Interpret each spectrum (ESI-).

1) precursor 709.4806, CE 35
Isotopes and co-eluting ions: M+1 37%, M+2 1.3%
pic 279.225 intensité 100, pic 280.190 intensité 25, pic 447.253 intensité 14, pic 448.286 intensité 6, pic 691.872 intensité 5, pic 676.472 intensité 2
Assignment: Tentatively CCCCCC=CCC=CCCCCCCCC(=O)OCC(COP(=O)(O)OC)OC(=O)CCCCCCCC=CCC=CCCCCC or a related isomer (C40H71O8P, [M-H]-). This scan alone may not settle the call. Estimated probability 0.68. Observed at 94.6 min.
Chance of each structure for C40H71O8P [M-H]-: CCCCC=CCC=CCCCCCCCC(=O)OCC(COP(=O)(O)OCC)OC(=O)CCCCCCCC=CCC=CCCCCC, p=0.10; CCCCCC=CCC=CCCCCCCCC(=O)OCC(COP(=O)(O)OC)OC(=O)CCCCCCCC=CCC=CCCCCC, p=0.06; CCCC=CCC=CCCCCCCCC(=O)OCC(COP(=O)(O)OCCC)OC(=O)CCCCCCCC=CCC=CCCCCC, p=0.03; something else, p=0.81
Annotated peaks: 447.253 = C22H40O7P-

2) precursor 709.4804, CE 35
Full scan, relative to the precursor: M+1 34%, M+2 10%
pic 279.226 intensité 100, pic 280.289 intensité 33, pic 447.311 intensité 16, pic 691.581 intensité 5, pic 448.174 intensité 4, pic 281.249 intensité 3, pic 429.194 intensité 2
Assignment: Tentatively CCCCCC=CCC=CCCCCCCCC(=O)OCC(COP(=O)(O)OC)OC(=O)CCCCCCCC=CCC=CCCCCC or a related isomer (C40H71O8P, [M-H]-). This scan alone may not settle the call. Estimated probability 0.67. Observed at 94.6 min.
Chance of each structure for C40H71O8P [M-H]-: CCCCC=CCC=CCCCCCCCC(=O)OCC(COP(=O)(O)OCC)OC(=O)CCCCCCCC=CCC=CCCCCC, p=0.06; CCCCCC=CCC=CCCCCCCCC(=O)OCC(COP(=O)(O)OC)OC(=O)CCCCCCCC=CCC=CCCCCC, p=0.04; something else, p=0.90
Annotated peaks: 447.311 = C27H43O5-

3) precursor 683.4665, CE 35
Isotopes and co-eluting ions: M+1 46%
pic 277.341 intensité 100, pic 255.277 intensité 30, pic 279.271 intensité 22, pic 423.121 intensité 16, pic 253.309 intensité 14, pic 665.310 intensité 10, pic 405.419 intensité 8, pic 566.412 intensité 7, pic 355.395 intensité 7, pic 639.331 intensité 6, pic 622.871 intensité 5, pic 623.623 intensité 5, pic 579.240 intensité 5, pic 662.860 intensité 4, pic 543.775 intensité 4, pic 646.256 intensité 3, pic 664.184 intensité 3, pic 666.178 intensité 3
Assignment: Ion formula probably C38H68O8P-. This scan alone may not settle the call. Some main peaks are unassigned, so the spectrum may be mixed. Observed at 94.6 min.

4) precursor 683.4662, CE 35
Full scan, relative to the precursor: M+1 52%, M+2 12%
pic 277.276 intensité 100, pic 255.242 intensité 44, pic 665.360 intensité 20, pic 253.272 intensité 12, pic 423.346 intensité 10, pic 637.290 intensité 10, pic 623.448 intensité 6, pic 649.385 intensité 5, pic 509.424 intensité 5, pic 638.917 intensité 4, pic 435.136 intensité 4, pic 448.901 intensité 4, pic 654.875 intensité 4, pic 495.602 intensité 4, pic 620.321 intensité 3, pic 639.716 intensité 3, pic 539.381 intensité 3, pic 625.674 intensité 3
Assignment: Ion formula probably C38H68O8P-. This scan alone may not settle the call. Some main peaks are unassigned, so the spectrum may be mixed. Observed at 94.7 min.

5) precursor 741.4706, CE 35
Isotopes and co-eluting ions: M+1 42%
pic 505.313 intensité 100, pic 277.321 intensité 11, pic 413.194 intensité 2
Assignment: Ranked ion formulas (unconfirmed): C40H70O10P- (score 0.74, explains 70%). The first would be C40H71O10P as [M-H]-. Observed at 94.8 min.

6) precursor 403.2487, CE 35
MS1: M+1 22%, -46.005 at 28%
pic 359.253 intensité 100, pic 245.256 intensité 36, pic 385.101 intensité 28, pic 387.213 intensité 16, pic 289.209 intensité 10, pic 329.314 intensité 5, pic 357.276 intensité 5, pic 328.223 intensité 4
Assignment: Ion formula probably C24H35O5-. Observed at 94.9 min.

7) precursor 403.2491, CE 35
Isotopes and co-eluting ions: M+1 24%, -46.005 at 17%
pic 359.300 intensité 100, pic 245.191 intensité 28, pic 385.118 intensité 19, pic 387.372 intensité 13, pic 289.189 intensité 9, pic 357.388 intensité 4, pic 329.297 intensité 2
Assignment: Ion formula probably C24H35O5-. This scan alone may not settle the call. Some main peaks are unassigned, so the spectrum may be mixed. Observed at 94.9 min.

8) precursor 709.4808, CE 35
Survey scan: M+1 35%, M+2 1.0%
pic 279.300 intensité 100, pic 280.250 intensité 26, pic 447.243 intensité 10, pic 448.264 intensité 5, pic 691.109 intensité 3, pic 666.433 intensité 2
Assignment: Ion formula probably C40H70O8P-. This scan alone may not settle the call. Some main peaks are unassigned, so the spectrum may be mixed. Observed at 95.0 min.

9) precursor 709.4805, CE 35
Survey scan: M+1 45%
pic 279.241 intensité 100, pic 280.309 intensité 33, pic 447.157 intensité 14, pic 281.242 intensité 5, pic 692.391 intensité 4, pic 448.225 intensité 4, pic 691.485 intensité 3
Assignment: Ion formula probably C40H70O8P-. This scan alone may not settle the call. Some main peaks are unassigned, so the spectrum may be mixed. Observed at 95.0 min.

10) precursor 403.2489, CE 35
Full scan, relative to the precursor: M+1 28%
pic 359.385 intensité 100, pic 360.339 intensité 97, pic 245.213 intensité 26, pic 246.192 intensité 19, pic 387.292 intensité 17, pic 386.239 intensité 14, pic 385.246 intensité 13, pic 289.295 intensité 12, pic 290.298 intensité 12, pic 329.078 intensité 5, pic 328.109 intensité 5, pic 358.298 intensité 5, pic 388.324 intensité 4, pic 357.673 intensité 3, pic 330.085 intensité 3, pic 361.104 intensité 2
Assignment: Ion formula probably C24H35O5-. This scan alone may not settle the call. Some main peaks are unassigned, so the spectrum may be mixed. Observed at 95.1 min.

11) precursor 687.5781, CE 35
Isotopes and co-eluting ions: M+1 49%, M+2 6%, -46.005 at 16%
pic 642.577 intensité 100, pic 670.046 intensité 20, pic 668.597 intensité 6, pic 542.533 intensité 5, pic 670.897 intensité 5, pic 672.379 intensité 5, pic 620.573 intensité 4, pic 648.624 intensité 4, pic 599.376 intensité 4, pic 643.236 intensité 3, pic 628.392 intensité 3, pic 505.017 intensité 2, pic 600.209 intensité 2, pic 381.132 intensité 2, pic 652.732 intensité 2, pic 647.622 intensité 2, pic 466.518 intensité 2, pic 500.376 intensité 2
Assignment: Ion formula probably C40H79O8-. Observed at 95.1 min.

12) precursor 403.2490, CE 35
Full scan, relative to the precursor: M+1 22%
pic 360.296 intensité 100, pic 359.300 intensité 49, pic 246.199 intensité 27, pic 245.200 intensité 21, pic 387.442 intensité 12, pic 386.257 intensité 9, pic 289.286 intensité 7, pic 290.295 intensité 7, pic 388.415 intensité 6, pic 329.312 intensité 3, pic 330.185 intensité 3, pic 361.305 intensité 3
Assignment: Ion formula probably C24H35O5-. This scan alone may not settle the call. Some main peaks are unassigned, so the spectrum may be mixed. Observed at 95.1 min.

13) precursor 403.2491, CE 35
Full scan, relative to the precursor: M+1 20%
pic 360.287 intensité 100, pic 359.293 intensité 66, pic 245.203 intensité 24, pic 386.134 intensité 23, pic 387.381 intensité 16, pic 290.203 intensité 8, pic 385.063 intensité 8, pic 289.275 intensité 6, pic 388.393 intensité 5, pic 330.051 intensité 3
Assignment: Ion formula probably C24H35O5-. This scan alone may not settle the call. Some main peaks are unassigned, so the spectrum may be mixed. Observed at 95.2 min.

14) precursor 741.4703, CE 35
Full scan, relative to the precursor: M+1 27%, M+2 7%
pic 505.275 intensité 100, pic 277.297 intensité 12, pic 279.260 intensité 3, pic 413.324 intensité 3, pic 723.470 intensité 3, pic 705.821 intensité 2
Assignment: Not annotated. Observed at 95.3 min.

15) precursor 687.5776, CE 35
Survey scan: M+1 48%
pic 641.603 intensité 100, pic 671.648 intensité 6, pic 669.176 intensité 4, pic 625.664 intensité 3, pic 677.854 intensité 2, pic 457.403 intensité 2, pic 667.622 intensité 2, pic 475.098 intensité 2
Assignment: Reads as inorganic or metal-containing ion. Estimated probability 0.65. Observed at 95.3 min.

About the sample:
Instrument: LTQ-FT (Thermo Fisher Scientific)
Sample: a blank or control run
Study: LC-MS analysis of parsley
Accession: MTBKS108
